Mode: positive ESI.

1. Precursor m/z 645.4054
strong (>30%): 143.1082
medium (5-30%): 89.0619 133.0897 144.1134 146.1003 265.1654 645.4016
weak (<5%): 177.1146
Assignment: Ion formula C30H61O14+; adduct and structure open. This scan alone may not settle the call. Much of the strong signal is not assigned to this ion. RT 4.5 min.

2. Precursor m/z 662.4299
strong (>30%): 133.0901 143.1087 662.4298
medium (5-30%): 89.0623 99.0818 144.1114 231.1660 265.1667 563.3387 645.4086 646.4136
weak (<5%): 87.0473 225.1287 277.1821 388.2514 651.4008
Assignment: Ion formula probably C30H64NO14+. Much of the strong signal is not assigned to this ion. RT 4.5 min.

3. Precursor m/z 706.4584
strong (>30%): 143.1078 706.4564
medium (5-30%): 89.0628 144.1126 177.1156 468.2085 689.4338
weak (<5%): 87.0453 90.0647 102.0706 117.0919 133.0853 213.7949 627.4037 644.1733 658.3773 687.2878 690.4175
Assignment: Ion formula probably C32H68NO15+. This scan alone may not settle the call. RT 4.5 min.

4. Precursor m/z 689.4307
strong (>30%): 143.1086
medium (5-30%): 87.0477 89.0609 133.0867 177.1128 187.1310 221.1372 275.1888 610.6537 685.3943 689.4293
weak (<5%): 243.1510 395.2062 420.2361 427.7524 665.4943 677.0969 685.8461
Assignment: Ion formula probably C32H65O15+. This ion alone may not settle the call. Much of the strong signal is not assigned to this ion. RT 4.6 min.

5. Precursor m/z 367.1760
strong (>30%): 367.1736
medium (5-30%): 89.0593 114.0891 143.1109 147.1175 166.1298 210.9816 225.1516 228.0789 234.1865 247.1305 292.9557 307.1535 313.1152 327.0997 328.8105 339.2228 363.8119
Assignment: Ion formula probably C19H27O7+. This scan alone may not settle the call. RT 4.6 min.

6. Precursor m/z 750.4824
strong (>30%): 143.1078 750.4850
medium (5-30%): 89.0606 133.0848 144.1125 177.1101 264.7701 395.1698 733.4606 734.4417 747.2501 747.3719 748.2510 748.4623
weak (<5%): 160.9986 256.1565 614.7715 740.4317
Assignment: Ion formula probably C34H72NO16+. This scan alone may not settle the call. RT 4.6 min.

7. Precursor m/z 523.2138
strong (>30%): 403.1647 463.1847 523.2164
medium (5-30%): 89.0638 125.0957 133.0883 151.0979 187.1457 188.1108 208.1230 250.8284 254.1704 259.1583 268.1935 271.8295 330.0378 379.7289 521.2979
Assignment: Ion formula probably C24H36NaO11+. This scan alone may not settle the call. Much of the strong signal is not assigned to this ion. RT 4.6 min.

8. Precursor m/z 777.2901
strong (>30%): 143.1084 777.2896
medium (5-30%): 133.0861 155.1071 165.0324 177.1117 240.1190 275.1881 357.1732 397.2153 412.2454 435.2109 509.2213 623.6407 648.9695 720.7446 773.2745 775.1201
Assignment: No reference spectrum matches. Formula: undetermined. By mass alone: 155.1071 C9H15O2+. RT 4.6 min.

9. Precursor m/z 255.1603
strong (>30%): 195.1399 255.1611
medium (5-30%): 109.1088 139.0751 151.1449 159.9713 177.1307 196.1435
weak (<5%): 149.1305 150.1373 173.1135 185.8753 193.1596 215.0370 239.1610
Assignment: Ion formula probably C14H23O4+. This scan alone may not settle the call. Much of the strong signal is not assigned to this ion. RT 4.6 min.

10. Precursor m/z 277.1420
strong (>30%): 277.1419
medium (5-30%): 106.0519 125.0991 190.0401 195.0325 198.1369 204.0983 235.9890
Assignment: Ion formula probably C14H22NaO4+. This ion alone may not settle the call. RT 4.6 min.

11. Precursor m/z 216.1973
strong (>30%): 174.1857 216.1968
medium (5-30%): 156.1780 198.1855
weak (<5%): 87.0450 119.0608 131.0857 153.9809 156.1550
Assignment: C12H26NO2+; most likely C12H25NO2 as [M+H]+. No structure assigned. This scan alone may not settle the call. (p = 0.73). RT 4.6 min.
Chance of each structure for C12H25NO2 [M+H]+: CC(=O)NCCCCCCCCCCO (in silico), p=0.11 | CCCCCCCCN(CCO)C(C)=O (in silico), p=0.03 | none of these, p=0.86

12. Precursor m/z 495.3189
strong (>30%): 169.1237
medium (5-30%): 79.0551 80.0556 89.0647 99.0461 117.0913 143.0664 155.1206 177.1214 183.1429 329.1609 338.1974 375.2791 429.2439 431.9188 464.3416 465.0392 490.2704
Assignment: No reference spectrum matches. Formula: undetermined. By mass alone: 117.0913 C6H13O2+, 79.0551 C6H7+. RT 4.7 min.

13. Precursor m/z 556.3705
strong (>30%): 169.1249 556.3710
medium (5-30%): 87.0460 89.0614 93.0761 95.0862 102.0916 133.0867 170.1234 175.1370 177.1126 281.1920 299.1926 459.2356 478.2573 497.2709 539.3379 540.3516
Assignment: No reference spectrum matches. Formula: undetermined. By mass alone: 102.0916 C5H12NO+, 95.0862 C7H11+. RT 4.8 min.

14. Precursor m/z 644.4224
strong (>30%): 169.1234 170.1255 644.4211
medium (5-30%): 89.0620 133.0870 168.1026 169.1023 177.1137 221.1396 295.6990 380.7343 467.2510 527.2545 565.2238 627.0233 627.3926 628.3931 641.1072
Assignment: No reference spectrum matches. Formula: undetermined. Mass differences fit NH3 to 627.3926. By mass alone: 168.1026 C9H14NO2+. RT 4.8 min.

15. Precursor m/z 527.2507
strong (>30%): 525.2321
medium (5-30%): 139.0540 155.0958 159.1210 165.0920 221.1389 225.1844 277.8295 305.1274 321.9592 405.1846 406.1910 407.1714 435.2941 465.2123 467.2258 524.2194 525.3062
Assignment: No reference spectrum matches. Formula: undetermined. RT 4.8 min.

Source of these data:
Organism or sample type: Homo sapiens
Instrument: maXis
Study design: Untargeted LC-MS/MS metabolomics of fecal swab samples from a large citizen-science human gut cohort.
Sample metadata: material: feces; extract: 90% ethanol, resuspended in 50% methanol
Title: AmericanGut3K dataset
Keywords: Fecal
